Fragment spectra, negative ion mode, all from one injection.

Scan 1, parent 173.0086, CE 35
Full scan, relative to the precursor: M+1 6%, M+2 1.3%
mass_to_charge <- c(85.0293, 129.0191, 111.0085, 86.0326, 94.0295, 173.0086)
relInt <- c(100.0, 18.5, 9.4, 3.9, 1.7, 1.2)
annotation <- c("C4H5O2- (loss of C2O4)", "C5H5O4- (loss of CO2)", "C5H3O3- (loss of CH2O3)", NA, NA, "precursor")
ID: [M-H]- of C6H6O6, probably Aconitic acid, O=C(O)C=C(CC(=O)O)C(=O)O. Confidence 0.88. Observed at 72 s.
Chance of each structure for C6H6O6 [M-H]-: 0.88 Aconitic acid, O=C(O)C=C(CC(=O)O)C(=O)O; 0.12 not listed

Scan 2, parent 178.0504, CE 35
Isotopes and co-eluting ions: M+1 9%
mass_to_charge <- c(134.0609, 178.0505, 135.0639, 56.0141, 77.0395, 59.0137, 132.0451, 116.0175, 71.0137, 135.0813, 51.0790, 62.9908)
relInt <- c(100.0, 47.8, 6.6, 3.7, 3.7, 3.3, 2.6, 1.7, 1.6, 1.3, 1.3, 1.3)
annotation <- c("C8H8NO- (loss of CO2)", "precursor", NA, NA, NA, NA, NA, NA, NA, NA, NA, NA)
ID: [M-H]- of C9H9NO3; best candidate, uncertain: Hippuric acid, O=C(O)CNC(=O)c1ccccc1. Confidence 0.69. Observed at 72 s.
Chance of each structure for C9H9NO3 [M-H]-: 0.69 Hippuric acid, O=C(O)CNC(=O)c1ccccc1; 0.31 not listed

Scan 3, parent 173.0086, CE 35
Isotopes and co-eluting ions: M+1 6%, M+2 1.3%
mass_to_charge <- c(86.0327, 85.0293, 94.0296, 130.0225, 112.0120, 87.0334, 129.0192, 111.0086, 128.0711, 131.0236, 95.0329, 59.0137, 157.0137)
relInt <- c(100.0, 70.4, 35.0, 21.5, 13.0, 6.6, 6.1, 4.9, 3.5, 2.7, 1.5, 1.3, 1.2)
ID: Ion formula C6H5O6-; adduct and structure open. Some main peaks are unassigned, so the spectrum may be mixed. Observed at 72 s.

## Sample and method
Instrument: Thermo Orbitrap Exploris 480
Run type: pooled QC
This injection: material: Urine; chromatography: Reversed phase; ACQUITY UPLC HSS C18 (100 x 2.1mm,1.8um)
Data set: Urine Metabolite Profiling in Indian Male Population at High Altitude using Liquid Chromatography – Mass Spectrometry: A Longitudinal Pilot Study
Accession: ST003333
